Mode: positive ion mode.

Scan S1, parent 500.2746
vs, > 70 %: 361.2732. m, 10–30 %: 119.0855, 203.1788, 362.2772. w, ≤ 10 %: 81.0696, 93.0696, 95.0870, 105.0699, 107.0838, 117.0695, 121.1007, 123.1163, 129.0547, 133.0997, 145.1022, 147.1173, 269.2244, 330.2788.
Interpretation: Tentative composition C28H34N7O2+. A better scan would help confirm this. Much of the strong signal is not assigned to this ion. It comes off at 6.7 min.

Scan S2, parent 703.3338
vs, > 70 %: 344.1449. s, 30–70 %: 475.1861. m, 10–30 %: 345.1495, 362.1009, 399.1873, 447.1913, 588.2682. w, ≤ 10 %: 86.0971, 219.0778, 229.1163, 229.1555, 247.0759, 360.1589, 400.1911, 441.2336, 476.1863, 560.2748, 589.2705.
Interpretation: Likely formula C30H50N6O11S ([M+H]+, ion C30H51N6O11S+). It comes off at 3.9 min.
Peak assignments: 588.2682: C25H42N5O9S+ (loss of C5H9NO2); 476.1863: C19H30N3O11+; 86.0971: C5H12N+

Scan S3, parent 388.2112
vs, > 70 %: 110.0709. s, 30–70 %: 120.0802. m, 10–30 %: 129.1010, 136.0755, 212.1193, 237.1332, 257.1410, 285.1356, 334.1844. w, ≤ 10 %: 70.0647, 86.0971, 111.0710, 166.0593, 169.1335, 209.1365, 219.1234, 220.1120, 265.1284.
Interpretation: Low-mass fragments fit 169.1335 C9H17N2O+, 136.0755 C8H10NO+, 120.0802 C8H10N+, 110.0709 C5H8N3+, 70.0647 C4H8N+. Often a marker: 120.0802 (phenylalanine immonium), 110.0709 (histidine immonium); isomers are possible. It comes off at 3.9 min.

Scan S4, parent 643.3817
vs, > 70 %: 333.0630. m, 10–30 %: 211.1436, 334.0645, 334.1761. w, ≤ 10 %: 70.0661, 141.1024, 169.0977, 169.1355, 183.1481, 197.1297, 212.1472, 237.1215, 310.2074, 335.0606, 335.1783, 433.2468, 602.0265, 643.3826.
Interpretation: Tentative composition C33H51N6O7+. It comes off at 4.3 min.

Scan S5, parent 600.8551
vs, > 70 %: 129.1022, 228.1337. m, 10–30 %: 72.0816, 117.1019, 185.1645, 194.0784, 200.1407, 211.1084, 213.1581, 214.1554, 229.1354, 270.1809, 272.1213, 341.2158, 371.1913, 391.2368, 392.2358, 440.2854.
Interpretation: Low-mass fragments fit 129.1022 C6H13N2O+, 117.1019 C5H13N2O+. It comes off at 4.4 min.

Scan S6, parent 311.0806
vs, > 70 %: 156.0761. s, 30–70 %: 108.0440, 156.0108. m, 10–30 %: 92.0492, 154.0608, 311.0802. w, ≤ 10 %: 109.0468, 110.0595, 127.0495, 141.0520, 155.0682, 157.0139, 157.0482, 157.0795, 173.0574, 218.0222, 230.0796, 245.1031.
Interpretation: [M+H]+ of C12H14N4O4S, probably Sulfadimethoxine, COc1cc(NS(=O)(=O)c2ccc(N)cc2)nc(OC)n1. Class: Benzene and substituted derivatives. It comes off at 4.3 min.
Peak assignments: 311.0802: precursor; 245.1031: C12H13N4O2+ (loss of H2O2S); 218.0222: C6H8N3O4S+ (piece *S(=O)(=O)Nc1cc(OC)nc(OC)n1); 156.0761: C6H10N3O2+ (piece *Nc1cc(OC)nc(OC)n1); 156.0108: C6H6NO2S+ (piece *S(=O)(=O)c1ccc(N)cc1); 154.0608: C6H8N3O2+ (piece *Nc1cc(OC)nc(OC)n1); 127.0495: C5H7N2O2+ (loss of C7H8N2O2S); 108.0440: C6H6NO+; 92.0492: C6H6N+ (piece *c1ccc(N)cc1)
Possible structures for C12H14N4O4S [M+H]+ (probability): 0.79 Sulfadimethoxine, COc1cc(NS(=O)(=O)c2ccc(N)cc2)nc(OC)n1; 0.09 sulphamoprine, COc1cc(OC)nc(NS(=O)(=O)c2ccc(N)cc2)n1; 0.05 Sulfadoxine, COc1ncnc(NS(=O)(=O)c2ccc(N)cc2)c1OC; 0.07 none of these

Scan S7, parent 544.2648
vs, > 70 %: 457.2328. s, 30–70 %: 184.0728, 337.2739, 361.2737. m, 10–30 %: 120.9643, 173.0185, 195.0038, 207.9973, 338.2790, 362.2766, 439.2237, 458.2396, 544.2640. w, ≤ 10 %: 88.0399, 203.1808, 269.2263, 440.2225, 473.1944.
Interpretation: Tentatively the lipid LPS 18:2 (C24H44NO9P, [M+Na]+). It comes off at 6.6 min.
Peak assignments: 544.2640: precursor; 439.2237: C23H36O6P+ (loss of CH8NNaO3); 361.2737: C23H37O3+ (loss of CH7NNaO6P); 337.2739: C21H37O3+; 269.2263: C20H29+; 207.9973: C3H8NNaO6P+; 88.0399: C3H6NO2+

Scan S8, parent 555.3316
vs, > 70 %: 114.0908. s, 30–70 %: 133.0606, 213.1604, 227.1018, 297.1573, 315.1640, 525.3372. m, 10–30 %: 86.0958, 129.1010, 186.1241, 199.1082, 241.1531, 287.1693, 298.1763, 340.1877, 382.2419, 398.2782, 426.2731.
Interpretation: Low-mass fragments fit 86.0958 C5H12N+. Often a marker: 86.0958 (leucine or isoleucine immonium); isomers are possible. It comes off at 3.9 min.

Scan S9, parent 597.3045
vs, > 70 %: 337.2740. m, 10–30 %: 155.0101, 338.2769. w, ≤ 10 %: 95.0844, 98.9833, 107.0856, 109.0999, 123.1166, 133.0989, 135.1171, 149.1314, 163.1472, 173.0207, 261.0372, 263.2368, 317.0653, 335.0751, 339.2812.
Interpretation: Tentatively the lipid LPI 18:2 (C27H49O12P, [M+H]+). It comes off at 6.5 min.
Peak assignments: 337.2740: C21H37O3+; 263.2368: C18H31O+; 173.0207: C3H10O6P+; 155.0101: C3H8O5P+; 98.9833: H4O4P+

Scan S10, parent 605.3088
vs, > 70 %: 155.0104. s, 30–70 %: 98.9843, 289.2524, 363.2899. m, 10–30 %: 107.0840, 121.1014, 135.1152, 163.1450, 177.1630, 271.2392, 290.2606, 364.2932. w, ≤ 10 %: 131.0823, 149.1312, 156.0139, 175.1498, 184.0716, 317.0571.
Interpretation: Tentatively the lipid LPI 20:3 (C29H51O12P, [M+H-H2O]+). It comes off at 6.8 min.
Peak assignments: 363.2899: C23H39O3+; 290.2606: C20H34O+•; 289.2524: C20H33O+; 177.1630: C13H21+; 155.0104: C3H8O5P+; 149.1312: C11H17+; 121.1014: C9H13+; 98.9843: H4O4P+

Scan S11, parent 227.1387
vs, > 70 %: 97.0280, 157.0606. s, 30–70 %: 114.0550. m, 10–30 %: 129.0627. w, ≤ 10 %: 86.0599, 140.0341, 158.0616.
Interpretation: Tentatively pentobarbital, CCCC(C)C1(CC)C(=O)NC(=O)NC1=O (C11H18N2O3, [M+H]+). Class: Azolidines. It comes off at 4.7 min.
Peak assignments: 157.0606: C6H9N2O3+ (loss of C5H10); 114.0550: C5H8NO2+ (loss of C6H11NO); 97.0280: C5H5O2+ (loss of C6H14N2O)
Possible structures for C11H18N2O3 [M+H]+ (probability): 0.58 pentobarbital, CCCC(C)C1(CC)C(=O)NC(=O)NC1=O; 0.06 5-ethyl-5-pentan-3-yl-1,3-diazinane-2,4,6-trione, CCC(CC)C1(CC)C(=O)NC(=O)NC1=O; 0.06 Amobarbital, CCC1(CCC(C)C)C(=O)N=C(O)NC1=O; 0.05 5-ethyl-1-pentan-2-yl-1,3-diazinane-2,4,6-trione, CCCC(C)N1C(=O)NC(=O)C(CC)C1=O; 0.25 none of these

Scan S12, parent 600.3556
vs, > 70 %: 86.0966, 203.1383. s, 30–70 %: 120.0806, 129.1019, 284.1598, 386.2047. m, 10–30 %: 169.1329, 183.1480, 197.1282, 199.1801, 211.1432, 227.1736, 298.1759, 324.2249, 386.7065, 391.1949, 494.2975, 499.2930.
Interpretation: Low-mass fragments fit 129.1019 C6H13N2O+, 120.0806 C8H10N+, 86.0966 C5H12N+. Often a marker: 120.0806 (phenylalanine immonium), 86.0966 (leucine or isoleucine immonium); isomers are possible. It comes off at 4.4 min.

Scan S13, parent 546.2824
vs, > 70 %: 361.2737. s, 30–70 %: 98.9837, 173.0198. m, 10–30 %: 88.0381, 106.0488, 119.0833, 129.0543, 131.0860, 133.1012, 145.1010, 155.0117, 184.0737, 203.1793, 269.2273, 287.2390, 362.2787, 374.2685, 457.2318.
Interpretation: Tentatively the lipid LPS 20:4 (C26H44NO9P, [M+H]+). It comes off at 6.7 min.
Peak assignments: 457.2318: C23H38O7P+ (loss of C3H7NO2); 374.2685: C23H36NO3+ (loss of C3H9O6P); 361.2737: C23H37O3+ (loss of C3H8NO6P); 203.1793: C15H23+; 173.0198: C3H10O6P+; 145.1010: C11H13+; 133.1012: C10H13+; 131.0860: C10H11+; 129.0543: C6H9O3+; 106.0488: C3H8NO3+; 98.9837: H4O4P+; 88.0381: C3H6NO2+

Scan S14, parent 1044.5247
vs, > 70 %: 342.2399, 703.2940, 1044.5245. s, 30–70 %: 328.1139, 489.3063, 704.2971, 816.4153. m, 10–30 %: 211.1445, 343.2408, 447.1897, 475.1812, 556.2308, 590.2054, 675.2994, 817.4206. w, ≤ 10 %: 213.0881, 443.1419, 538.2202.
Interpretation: Tentative composition C49H74N9O16+. It comes off at 4.8 min.
Peak assignments: 1044.5245: precursor; 213.0881: C10H9N6+

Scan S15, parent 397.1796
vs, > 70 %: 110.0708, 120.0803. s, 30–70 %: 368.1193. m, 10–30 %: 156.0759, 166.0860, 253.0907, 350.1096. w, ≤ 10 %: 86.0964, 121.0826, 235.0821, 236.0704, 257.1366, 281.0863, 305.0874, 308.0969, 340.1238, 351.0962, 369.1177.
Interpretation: Low-mass fragments fit 156.0759 C6H10N3O2+, 120.0803 C8H10N+, 110.0708 C5H8N3+, 86.0964 C5H12N+. Often a marker: 120.0803 (phenylalanine immonium), 110.0708 (histidine immonium); isomers are possible. It comes off at 4.3 min.

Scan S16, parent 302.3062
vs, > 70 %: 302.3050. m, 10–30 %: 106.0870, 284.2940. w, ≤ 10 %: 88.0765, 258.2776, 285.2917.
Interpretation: The ion is C18H40NO2+. A better scan would help confirm this. It comes off at 6.4 min.

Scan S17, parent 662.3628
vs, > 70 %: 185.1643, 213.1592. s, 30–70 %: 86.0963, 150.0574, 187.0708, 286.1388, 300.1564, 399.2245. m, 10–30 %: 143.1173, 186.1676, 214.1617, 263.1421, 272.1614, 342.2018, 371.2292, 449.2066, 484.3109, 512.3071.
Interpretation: Low-mass fragments fit 143.1173 C7H15N2O+, 86.0963 C5H12N+. Often a marker: 86.0963 (leucine or isoleucine immonium); isomers are possible. It comes off at 3.9 min.

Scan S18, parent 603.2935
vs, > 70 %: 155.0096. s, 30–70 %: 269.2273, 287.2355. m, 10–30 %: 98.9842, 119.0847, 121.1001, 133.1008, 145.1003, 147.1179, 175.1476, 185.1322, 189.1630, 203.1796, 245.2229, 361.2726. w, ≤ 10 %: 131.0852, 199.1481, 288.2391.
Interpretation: Tentative composition C29H48O11P+. It comes off at 6.5 min.
Peak assignments: 361.2726: C23H37O3+; 287.2355: C20H31O+; 203.1796: C15H23+; 199.1481: C15H19+; 189.1630: C14H21+; 185.1322: C14H17+; 175.1476: C13H19+; 155.0096: C3H8O5P+; 145.1003: C11H13+; 133.1008: C10H13+; 131.0852: C10H11+; 121.1001: C9H13+; 119.0847: C9H11+; 98.9842: H4O4P+

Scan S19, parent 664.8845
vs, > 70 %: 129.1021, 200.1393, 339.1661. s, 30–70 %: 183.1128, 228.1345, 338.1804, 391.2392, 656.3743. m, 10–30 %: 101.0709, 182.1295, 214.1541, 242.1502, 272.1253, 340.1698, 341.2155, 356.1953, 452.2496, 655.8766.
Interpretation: Low-mass fragments fit 129.1021 C6H13N2O+, 101.0709 C4H9N2O+. It comes off at 4.4 min.

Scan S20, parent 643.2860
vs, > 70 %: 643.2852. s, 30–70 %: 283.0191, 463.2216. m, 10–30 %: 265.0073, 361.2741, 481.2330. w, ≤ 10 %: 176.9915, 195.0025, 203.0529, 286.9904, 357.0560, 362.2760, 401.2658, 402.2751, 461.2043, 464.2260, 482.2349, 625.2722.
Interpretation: Tentatively the lipid LPI 20:4 (C29H49O12P, [M+Na]+). It comes off at 6.5 min.
Peak assignments: 643.2852: precursor; 625.2722: C29H47NaO11P+ (loss of H2O); 463.2216: C23H37NaO6P+ (loss of C6H12O6); 461.2043: C23H35NaO6P+ (loss of C6H14O6); 361.2741: C23H37O3+; 286.9904: C8H9NaO8P+; 265.0073: C6H11NaO8P+; 203.0529: C6H12NaO6+; 195.0025: C3H9NaO6P+; 176.9915: C3H7NaO5P+

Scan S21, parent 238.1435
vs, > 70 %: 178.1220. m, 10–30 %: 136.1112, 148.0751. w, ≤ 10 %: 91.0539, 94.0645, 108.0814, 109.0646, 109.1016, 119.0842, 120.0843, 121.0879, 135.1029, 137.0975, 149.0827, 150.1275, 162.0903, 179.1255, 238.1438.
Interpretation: Likely formula C13H19NO3 ([M+H]+, ion C13H20NO3+). It comes off at 5.4 min.
Peak assignments: 238.1438: precursor; 178.1220: C11H16NO+ (loss of C2H4O2); 150.1275: C10H16N+ (loss of C3H4O3); 148.0751: C9H10NO+ (loss of C4H10O2); 136.1112: C9H14N+ (loss of C4H6O3); 119.0842: C9H11+ (loss of C4H9NO3); 109.0646: C7H9O+ (loss of C6H11NO2)

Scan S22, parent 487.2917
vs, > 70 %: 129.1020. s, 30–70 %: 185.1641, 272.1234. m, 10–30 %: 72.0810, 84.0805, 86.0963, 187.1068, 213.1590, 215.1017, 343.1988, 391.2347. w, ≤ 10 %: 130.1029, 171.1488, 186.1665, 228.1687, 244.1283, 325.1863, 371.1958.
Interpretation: Tentative formulas, best first: C26H39N4O5+ (93% of fragment height). Low-mass fragments fit 171.1488 C9H19N2O+, 129.1020 C6H13N2O+, 86.0963 C5H12N+, 84.0805 C5H10N+, 72.0810 C4H10N+. Often a marker: 86.0963 (leucine or isoleucine immonium); isomers are possible. It comes off at 4.3 min.

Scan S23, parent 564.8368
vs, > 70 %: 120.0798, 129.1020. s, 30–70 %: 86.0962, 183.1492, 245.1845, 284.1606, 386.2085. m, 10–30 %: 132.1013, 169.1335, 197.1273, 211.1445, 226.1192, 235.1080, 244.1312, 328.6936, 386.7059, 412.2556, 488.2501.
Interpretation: Low-mass fragments fit 169.1335 C9H17N2O+, 129.1020 C6H13N2O+, 120.0798 C8H10N+, 86.0962 C5H12N+. Often a marker: 120.0798 (phenylalanine immonium), 86.0962 (leucine or isoleucine immonium); isomers are possible. It comes off at 4.4 min.

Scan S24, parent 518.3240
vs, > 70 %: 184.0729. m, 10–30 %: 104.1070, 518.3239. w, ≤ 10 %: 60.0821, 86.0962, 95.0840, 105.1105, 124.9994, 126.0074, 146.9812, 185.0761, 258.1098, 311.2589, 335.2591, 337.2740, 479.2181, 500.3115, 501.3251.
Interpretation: Likely formula C26H48NO7P ([M+H]+, ion C26H49NO7P+). It comes off at 6.5 min.
Peak assignments: 518.3239: precursor; 337.2740: C21H37O3+ (loss of C5H12NO4P); 184.0729: C5H15NO4P+; 124.9994: C2H6O4P+; 104.1070: C5H14NO+; 86.0962: C5H12N+

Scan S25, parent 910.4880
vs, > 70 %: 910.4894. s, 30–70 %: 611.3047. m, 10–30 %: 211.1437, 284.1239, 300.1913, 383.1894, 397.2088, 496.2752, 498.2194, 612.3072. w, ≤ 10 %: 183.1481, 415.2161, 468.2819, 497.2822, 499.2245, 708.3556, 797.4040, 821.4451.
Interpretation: Tentative composition C41H68N9O14+. It comes off at 4.0 min.
Peak assignments: 910.4894: precursor; 821.4451: C34H63N9O14+•; 211.1437: C11H19N2O2+; 183.1481: C10H19N2O+

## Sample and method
Source given for the study: food metagenome
Acquired on: maXis
Sample: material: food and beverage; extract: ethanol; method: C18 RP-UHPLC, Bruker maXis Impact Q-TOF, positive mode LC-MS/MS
Title: Global Foodomics dataset 3500
